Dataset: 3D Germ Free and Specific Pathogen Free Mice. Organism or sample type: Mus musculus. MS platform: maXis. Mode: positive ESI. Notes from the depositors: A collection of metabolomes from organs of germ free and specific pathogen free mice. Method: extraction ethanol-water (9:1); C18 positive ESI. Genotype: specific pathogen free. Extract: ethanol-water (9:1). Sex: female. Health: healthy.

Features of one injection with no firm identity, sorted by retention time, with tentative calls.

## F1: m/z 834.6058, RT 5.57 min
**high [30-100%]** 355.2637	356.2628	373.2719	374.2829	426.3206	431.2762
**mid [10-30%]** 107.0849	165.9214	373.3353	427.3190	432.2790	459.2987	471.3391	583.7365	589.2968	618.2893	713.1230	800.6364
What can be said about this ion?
Tentative composition C48H84NO10+.

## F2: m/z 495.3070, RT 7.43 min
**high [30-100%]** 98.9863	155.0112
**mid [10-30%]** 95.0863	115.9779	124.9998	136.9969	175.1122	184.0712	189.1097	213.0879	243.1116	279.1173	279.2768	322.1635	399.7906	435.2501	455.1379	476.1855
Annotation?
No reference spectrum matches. No confident formula. Fragments with one fitting formula: 95.0863 C7H11+.

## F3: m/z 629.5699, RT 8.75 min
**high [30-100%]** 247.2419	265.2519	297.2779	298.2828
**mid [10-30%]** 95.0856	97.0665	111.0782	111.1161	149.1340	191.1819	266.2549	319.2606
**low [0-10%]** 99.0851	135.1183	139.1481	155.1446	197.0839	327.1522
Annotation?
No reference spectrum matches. No confident formula. Fragments with one fitting formula: 139.1481 C10H19+, 111.1161 C8H15+, 95.0856 C7H11+.

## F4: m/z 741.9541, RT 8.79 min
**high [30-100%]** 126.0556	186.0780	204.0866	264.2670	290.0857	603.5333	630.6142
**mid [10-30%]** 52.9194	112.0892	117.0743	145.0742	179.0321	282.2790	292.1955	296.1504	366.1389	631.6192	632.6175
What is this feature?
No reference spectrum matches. No confident formula. Fragments with one fitting formula: 126.0556 C6H8NO2+.
